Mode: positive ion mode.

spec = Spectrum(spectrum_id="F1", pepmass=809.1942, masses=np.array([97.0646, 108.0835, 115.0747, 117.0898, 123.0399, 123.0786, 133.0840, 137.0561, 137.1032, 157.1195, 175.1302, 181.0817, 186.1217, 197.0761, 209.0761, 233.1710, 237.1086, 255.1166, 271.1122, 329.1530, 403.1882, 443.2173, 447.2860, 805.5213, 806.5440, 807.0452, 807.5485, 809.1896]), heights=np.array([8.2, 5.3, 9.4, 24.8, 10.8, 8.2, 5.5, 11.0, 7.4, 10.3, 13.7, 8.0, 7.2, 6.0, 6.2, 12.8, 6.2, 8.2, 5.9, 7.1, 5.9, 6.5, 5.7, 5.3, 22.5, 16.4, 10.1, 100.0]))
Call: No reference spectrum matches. Formula: undetermined. By mass alone: 97.0646 C6H9O+. It comes off at 10.8 min.

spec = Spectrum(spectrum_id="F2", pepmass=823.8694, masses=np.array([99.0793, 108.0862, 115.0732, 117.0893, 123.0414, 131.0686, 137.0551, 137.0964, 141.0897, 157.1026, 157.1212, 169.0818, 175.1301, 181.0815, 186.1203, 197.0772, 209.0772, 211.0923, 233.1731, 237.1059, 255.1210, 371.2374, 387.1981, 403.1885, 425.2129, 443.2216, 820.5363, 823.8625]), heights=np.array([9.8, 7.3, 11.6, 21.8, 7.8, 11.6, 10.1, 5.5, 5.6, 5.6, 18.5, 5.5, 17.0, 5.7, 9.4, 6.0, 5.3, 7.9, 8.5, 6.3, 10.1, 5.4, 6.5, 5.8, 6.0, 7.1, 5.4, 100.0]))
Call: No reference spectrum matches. Formula: undetermined. By mass alone: 137.0964 C9H13O+. It comes off at 10.8 min.

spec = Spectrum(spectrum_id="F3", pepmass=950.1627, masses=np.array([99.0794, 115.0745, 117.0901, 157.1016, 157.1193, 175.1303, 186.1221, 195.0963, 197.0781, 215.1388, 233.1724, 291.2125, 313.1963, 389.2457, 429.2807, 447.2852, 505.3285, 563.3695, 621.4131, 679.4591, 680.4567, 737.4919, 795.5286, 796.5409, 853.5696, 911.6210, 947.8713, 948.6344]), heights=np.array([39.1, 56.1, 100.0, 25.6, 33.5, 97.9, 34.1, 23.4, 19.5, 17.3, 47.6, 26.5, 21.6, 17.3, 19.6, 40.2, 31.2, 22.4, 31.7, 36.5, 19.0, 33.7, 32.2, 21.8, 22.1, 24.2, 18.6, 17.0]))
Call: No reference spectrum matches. Formula: undetermined. It comes off at 10.9 min.

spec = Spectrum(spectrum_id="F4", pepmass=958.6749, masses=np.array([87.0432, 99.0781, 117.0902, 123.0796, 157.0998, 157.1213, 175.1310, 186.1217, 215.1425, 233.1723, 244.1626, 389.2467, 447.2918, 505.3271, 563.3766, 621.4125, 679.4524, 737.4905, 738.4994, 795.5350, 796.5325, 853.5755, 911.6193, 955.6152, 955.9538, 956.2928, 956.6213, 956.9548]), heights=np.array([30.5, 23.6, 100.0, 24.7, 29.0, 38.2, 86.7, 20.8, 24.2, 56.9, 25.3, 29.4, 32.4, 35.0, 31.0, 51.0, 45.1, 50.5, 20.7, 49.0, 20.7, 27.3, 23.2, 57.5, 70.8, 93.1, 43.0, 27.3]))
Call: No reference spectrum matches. Formula: undetermined. By mass alone: 87.0432 C4H7O2+. It comes off at 11.0 min.

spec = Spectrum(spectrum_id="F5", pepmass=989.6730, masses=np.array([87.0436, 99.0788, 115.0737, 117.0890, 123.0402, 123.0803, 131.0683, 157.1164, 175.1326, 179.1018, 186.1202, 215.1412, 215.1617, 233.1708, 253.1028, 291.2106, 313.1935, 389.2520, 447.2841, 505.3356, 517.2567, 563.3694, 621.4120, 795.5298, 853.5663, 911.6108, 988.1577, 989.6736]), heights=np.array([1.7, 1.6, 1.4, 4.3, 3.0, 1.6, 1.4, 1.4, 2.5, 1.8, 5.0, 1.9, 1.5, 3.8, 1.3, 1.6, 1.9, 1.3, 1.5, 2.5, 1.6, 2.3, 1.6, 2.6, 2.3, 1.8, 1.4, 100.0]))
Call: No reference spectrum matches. Formula: undetermined. By mass alone: 123.0803 C8H11O+, 87.0436 C4H7O2+. It comes off at 11.1 min.

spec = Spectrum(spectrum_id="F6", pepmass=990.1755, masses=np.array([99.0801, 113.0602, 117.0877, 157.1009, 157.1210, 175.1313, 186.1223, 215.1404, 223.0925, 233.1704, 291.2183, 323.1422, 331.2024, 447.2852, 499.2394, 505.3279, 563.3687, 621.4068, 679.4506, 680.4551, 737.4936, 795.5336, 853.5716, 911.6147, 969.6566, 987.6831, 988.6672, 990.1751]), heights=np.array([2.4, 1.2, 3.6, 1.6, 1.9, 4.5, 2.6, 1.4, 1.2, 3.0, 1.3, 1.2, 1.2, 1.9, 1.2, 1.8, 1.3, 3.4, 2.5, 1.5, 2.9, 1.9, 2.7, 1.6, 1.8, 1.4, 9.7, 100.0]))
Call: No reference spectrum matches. Formula: undetermined. By mass alone: 157.1009 C12H13+, 99.0801 C6H11O+. It comes off at 11.1 min.

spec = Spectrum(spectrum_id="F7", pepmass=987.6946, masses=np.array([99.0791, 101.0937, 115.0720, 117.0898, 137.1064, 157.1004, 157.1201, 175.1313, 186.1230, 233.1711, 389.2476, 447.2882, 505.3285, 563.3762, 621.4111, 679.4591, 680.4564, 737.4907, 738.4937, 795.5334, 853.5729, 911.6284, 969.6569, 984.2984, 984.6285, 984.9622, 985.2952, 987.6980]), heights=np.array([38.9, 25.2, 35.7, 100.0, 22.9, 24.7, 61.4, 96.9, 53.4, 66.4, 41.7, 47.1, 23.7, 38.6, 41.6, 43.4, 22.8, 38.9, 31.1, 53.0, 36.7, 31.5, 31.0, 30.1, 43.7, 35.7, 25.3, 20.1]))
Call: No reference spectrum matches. Formula: undetermined. By mass alone: 157.1004 C12H13+, 137.1064 C8H13N2+. It comes off at 11.2 min.

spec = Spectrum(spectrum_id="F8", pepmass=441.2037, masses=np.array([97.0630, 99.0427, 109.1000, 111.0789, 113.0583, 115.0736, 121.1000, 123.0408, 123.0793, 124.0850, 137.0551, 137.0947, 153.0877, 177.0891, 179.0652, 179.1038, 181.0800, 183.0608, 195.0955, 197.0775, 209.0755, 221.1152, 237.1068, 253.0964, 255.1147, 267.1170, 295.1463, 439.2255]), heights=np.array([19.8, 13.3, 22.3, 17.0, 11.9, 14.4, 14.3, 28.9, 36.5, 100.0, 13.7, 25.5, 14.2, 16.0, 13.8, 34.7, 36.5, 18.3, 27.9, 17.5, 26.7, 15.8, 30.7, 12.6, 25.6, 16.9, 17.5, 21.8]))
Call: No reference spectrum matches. Formula: undetermined. Losses from the precursor: C6H10O4 to 295.1463. It comes off at 11.3 min.

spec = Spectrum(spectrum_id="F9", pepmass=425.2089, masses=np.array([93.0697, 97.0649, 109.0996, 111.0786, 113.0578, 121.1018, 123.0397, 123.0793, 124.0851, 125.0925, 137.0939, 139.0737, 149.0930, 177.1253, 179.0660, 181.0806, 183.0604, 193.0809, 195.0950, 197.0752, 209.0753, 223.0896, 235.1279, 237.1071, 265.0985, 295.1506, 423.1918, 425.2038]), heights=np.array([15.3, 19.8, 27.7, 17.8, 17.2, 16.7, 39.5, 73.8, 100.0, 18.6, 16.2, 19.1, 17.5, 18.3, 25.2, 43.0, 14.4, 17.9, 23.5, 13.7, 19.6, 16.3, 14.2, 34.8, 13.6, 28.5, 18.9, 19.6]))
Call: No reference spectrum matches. Formula: undetermined. By mass alone: 97.0649 C6H9O+, 93.0697 C7H9+. It comes off at 11.3 min.

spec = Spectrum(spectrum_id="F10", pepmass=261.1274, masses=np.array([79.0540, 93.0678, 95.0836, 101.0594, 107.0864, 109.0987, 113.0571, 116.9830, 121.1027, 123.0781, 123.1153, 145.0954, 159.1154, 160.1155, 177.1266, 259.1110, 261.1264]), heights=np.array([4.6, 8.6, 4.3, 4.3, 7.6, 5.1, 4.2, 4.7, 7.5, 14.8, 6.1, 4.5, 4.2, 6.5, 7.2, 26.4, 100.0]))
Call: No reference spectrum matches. Formula: undetermined. By mass alone: 101.0594 C5H9O2+, 79.0540 C6H7+. It comes off at 11.4 min.

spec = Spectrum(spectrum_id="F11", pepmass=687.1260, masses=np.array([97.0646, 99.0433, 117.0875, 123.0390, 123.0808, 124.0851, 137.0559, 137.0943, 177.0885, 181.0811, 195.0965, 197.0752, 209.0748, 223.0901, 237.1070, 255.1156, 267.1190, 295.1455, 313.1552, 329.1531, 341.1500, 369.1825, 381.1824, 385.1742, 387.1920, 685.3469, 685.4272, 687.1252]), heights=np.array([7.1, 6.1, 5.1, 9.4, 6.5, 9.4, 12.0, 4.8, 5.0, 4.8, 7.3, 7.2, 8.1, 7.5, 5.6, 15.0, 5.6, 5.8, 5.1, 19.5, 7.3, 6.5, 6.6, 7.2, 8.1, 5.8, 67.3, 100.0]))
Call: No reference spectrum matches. Formula: undetermined. By mass alone: 123.0808 C8H11O+, 97.0646 C6H9O+. It comes off at 11.5 min.

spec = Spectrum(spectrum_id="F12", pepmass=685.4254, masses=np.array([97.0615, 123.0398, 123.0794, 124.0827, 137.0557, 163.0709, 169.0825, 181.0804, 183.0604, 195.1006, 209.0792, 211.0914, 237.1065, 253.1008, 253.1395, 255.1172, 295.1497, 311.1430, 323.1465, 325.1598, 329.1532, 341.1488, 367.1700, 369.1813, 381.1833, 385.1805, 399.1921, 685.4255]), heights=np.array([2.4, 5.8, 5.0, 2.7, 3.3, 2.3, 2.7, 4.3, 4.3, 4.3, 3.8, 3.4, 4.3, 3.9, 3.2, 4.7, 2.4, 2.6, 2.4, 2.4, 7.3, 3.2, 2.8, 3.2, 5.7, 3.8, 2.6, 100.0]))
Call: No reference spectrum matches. Formula: undetermined. It comes off at 11.5 min.

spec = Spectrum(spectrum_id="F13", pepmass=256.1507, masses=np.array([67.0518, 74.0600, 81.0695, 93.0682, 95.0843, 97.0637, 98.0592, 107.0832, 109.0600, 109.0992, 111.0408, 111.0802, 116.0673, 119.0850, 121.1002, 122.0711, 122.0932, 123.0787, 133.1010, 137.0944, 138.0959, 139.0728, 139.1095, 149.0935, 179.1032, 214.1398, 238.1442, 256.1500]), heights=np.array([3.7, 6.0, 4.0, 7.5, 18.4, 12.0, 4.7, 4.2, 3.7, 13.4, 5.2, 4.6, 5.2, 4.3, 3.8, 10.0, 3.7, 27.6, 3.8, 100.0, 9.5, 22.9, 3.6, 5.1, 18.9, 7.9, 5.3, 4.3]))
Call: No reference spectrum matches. Formula: undetermined. By mass alone: 74.0600 C3H8NO+. It comes off at 11.7 min.

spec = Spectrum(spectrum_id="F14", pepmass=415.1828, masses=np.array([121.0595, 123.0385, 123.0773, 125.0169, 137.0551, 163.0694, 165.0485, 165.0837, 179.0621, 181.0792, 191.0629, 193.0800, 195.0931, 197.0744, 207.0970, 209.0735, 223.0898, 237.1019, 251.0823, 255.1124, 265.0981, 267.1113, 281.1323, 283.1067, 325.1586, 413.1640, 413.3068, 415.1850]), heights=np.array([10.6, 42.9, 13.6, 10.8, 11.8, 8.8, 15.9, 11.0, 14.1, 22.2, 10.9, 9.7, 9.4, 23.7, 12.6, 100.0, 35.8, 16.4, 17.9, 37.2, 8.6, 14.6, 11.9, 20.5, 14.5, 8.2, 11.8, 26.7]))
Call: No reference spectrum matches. Formula: undetermined. It comes off at 12.3 min.

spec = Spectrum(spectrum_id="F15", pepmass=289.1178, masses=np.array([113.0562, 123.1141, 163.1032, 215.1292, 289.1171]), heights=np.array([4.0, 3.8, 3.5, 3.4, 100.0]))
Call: Best ion formula, uncertain: C15H17N2O4+. It comes off at 12.5 min.

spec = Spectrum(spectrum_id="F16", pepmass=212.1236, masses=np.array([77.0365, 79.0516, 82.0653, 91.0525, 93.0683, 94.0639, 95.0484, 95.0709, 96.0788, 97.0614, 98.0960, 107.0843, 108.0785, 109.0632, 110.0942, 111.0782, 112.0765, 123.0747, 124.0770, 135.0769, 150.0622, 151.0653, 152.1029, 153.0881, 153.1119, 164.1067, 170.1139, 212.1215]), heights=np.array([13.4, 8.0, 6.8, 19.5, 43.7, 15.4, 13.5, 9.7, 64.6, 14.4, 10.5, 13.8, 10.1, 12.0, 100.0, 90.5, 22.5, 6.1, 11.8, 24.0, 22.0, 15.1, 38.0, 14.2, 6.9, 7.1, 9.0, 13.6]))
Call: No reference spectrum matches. Formula: undetermined. Losses from the precursor: C2H4O2 to 152.1029. By mass alone: 98.0960 C6H12N+, 82.0653 C5H8N+. It comes off at 13.1 min.

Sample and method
Species: Homo sapiens
Instrument: maXis
Preparation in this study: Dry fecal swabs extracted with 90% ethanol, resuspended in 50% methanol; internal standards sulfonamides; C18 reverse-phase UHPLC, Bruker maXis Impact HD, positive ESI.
This injection: material: feces (swab extract); method: C18 RP-UHPLC, positive ESI, Bruker maXis Impact HD; extract: 90% ethanol, resuspended in 50% methanol
Study: feeding study
Repository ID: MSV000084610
